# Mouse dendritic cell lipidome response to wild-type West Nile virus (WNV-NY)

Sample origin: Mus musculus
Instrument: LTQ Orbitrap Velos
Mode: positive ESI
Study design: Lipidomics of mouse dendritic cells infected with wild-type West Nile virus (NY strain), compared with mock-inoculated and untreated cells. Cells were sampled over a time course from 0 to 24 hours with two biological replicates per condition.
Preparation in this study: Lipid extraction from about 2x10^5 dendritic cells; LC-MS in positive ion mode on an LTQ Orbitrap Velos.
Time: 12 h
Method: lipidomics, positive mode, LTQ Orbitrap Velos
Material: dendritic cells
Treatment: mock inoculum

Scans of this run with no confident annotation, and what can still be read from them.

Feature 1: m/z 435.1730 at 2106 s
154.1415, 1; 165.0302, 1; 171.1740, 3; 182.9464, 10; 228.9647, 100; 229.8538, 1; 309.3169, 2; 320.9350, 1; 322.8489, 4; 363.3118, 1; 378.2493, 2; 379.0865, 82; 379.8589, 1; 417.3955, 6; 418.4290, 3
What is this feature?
Tentative composition C19H33O7P2+. This scan alone may not settle the call.

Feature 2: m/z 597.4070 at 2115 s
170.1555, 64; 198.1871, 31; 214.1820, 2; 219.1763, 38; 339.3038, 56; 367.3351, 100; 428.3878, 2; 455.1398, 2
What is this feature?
Tentatively Cn1c(=O)n(Cc2cc(C(C)(C)C)c(O)c(C(C)(C)C)c2)c(=O)n(Cc2cc(C(C)(C)C)c(O)c(C(C)(C)C)c2)c1=O (C34H49N3O5, [M+NH4]+). This ion alone may not settle the call. (p = 0.54).
Fragment ions: 367.3351 C22H43N2O2+; 339.3038 C20H39N2O2+; 219.1763 C15H23O+; 198.1871 C12H24NO+; 170.1555 C10H20NO+

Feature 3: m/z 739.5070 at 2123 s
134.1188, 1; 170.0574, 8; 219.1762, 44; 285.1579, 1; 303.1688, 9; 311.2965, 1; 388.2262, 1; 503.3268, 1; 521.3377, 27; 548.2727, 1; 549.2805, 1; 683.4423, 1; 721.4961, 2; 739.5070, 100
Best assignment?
Formula candidates: C42H67N4O7+ 0.26. Fragments with one fitting formula: 170.0574 C6H8N3O3+.

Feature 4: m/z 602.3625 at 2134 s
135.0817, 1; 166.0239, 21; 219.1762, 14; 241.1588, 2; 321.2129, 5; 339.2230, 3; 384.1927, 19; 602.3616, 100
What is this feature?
Tentatively Cn1c(=O)n(Cc2cc(C(C)(C)C)c(O)c(C(C)(C)C)c2)c(=O)n(Cc2cc(C(C)(C)C)c(O)c(C(C)(C)C)c2)c1=O or a related isomer (C34H49N3O5, [M+Na]+). (p = 0.52).
Ranked candidates for C34H49N3O5 [M+Na]+: Cn1c(=O)n(Cc2cc(C(C)(C)C)c(O)c(C(C)(C)C)c2)c(=O)n(Cc2cc(C(C)(C)C)c(O)c(C(C)(C)C)c2)c1=O: 45%; something else: 55%
Fragment ions: 602.3616 C34H49N3NaO5+ precursor; 384.1927 C19H27N3NaO4+; 339.2230 C22H29NO2+•; 321.2129 C22H27NO+•; 241.1588 C15H22NaO+; 219.1762 C15H23O+; 166.0239 C4H5N3NaO3+

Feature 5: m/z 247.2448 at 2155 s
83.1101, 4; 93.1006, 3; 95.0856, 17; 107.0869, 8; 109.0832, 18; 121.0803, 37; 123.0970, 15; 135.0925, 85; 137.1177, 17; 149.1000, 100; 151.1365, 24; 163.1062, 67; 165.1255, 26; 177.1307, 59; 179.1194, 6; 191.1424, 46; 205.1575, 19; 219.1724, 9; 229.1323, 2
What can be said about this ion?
Composition C18H31+; not identified further. This scan alone may not settle the call. Some main peaks are unassigned, so the spectrum may be mixed.

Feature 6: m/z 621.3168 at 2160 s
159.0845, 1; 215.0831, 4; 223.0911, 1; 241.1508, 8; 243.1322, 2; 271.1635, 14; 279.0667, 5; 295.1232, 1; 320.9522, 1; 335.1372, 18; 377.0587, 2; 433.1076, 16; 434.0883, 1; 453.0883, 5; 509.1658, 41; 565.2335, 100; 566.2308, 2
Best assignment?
Composition C33H51O7P2+; not identified further. This scan alone may not settle the call. Some main peaks are unassigned, so the spectrum may be mixed.

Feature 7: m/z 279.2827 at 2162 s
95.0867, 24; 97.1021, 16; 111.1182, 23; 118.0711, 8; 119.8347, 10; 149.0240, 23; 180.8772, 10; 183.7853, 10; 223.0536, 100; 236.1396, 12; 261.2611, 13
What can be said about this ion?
Fragments with one fitting formula: 111.1182 C8H15+.

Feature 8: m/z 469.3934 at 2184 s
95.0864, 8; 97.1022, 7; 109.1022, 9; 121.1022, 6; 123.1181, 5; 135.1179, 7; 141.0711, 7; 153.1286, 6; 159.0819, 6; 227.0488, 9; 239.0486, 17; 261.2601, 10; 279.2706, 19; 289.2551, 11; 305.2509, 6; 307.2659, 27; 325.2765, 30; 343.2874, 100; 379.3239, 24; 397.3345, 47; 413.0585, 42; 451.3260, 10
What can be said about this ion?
Fragments with one fitting formula: 153.1286 C10H17O+, 141.0711 C11H9+, 135.1179 C10H15+, 123.1181 C9H15+, 121.1022 C9H13+, 109.1022 C8H13+, 97.1022 C7H13+, 95.0864 C7H11+.

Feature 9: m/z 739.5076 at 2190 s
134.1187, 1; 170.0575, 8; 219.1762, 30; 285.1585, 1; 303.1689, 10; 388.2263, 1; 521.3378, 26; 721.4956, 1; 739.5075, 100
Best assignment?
Formula candidates: C42H67N4O7+ 0.32. Fragments with one fitting formula: 170.0575 C6H8N3O3+.

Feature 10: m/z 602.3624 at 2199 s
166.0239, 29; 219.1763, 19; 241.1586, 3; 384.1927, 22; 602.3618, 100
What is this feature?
Tentatively Cn1c(=O)n(Cc2cc(C(C)(C)C)c(O)c(C(C)(C)C)c2)c(=O)n(Cc2cc(C(C)(C)C)c(O)c(C(C)(C)C)c2)c1=O or a related isomer (C34H49N3O5, [M+Na]+). (p = 0.52).
Ranked candidates for C34H49N3O5 [M+Na]+: Cn1c(=O)n(Cc2cc(C(C)(C)C)c(O)c(C(C)(C)C)c2)c(=O)n(Cc2cc(C(C)(C)C)c(O)c(C(C)(C)C)c2)c1=O: 46%; something else: 54%
Fragment ions: 602.3618 C34H49N3NaO5+ precursor; 384.1927 C19H27N3NaO4+; 241.1586 C15H22NaO+; 219.1763 C15H23O+; 166.0239 C4H5N3NaO3+

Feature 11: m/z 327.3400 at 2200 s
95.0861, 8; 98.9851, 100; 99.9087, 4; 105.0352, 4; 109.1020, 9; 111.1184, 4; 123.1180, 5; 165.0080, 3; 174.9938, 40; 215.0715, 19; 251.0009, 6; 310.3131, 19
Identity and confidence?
Composition C20H43N2O+; not identified further. This scan alone may not settle the call.

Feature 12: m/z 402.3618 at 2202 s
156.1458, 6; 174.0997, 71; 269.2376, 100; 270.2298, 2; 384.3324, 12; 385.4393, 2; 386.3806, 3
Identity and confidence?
Likely formula C23H47NO4 ([M+H]+, ion C23H48NO4+). This scan alone may not settle the call. (p = 0.91)

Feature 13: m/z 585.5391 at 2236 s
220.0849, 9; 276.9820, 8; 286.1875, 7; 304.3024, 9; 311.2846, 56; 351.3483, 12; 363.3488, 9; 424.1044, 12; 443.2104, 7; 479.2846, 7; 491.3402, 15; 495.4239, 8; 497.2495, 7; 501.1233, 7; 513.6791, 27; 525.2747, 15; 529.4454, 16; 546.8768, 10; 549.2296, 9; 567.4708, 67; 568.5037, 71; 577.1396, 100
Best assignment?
Tentative composition C36H70N2NaO2+. This ion alone may not settle the call. Some main peaks are unassigned, so the spectrum may be mixed.

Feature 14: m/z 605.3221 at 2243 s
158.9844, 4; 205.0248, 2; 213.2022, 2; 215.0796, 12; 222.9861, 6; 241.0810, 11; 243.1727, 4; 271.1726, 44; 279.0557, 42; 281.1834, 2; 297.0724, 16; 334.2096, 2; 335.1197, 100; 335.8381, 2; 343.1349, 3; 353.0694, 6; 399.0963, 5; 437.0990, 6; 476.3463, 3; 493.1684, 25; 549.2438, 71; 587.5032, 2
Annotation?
Composition C33H51O6P2+; not identified further. This scan alone may not settle the call.

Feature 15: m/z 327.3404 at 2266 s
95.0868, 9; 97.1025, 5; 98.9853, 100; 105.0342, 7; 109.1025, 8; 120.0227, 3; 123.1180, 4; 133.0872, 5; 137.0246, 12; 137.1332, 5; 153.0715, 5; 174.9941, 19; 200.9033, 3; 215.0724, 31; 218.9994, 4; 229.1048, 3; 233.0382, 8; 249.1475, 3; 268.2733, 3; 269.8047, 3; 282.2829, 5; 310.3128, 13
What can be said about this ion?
Composition C20H43N2O+; not identified further. This scan alone may not settle the call.

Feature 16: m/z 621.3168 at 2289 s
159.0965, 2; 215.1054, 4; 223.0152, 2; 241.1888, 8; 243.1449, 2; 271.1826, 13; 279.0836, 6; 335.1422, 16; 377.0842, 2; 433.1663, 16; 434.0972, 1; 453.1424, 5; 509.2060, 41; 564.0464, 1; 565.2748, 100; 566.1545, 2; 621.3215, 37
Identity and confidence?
Composition C33H51O7P2+; not identified further. This scan alone may not settle the call. Some main peaks are unassigned, so the spectrum may be mixed.

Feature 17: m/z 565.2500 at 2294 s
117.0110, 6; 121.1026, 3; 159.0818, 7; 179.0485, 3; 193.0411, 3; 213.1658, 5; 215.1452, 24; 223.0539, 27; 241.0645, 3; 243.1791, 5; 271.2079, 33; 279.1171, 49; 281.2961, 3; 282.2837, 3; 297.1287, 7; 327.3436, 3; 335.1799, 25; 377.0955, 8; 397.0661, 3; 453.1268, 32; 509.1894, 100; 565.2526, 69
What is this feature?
Tentative composition C29H43O7P2+. (p = 0.58).
Fragment ions: 565.2526 C29H43O7P2+ precursor; 509.1894 C25H35O7P2+ (C4H8 lost); 453.1268 C21H27O7P2+ (C8H16 lost); 377.0955 C15H23O7P2+ (C14H20 lost); 335.1799 C19H28O3P+; 297.1287 C15H22O4P+; 279.1171 C15H20O3P+; 271.2079 C19H27O+; 223.0539 C11H12O3P+; 215.1452 C15H19O+; 213.1658 C16H21+; 159.0818 C11H11O+

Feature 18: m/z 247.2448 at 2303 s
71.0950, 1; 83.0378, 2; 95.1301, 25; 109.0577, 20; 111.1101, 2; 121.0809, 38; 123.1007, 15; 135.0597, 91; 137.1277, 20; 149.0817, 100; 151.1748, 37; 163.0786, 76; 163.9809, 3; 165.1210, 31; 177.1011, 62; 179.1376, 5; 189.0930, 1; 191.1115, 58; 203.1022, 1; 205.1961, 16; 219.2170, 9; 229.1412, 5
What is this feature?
Composition C18H31+; not identified further. This scan alone may not settle the call. Some main peaks are unassigned, so the spectrum may be mixed.

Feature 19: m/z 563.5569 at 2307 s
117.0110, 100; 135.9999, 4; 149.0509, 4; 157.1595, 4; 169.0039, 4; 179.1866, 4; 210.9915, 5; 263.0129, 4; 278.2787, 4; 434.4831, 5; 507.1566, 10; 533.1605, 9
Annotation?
Tentative composition C36H71N2O2+. This scan alone may not settle the call. Some main peaks are unassigned, so the spectrum may be mixed.

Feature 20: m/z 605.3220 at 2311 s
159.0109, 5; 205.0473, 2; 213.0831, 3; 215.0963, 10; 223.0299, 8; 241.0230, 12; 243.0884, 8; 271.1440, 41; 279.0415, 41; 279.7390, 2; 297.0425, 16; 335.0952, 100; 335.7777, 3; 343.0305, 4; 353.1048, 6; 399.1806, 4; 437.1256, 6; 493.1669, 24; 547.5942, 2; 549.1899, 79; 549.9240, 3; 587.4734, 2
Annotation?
Composition C33H51O6P2+; not identified further. This scan alone may not settle the call.

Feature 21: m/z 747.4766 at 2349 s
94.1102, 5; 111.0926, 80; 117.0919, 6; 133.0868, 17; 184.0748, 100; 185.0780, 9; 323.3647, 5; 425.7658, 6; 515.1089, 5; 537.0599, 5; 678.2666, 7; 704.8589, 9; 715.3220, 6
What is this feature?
Fragments with one fitting formula: 133.0868 C6H13O3+, 117.0919 C6H13O2+, 111.0926 C6H11N2+.

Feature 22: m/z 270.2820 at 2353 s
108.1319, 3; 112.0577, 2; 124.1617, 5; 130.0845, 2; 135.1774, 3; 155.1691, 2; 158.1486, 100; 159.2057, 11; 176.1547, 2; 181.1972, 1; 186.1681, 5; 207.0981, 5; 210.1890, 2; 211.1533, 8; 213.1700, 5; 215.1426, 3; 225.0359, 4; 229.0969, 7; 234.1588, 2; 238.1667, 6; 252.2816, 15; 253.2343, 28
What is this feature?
Tentative composition C17H36NO+. This scan alone may not settle the call. Some main peaks are unassigned, so the spectrum may be mixed.
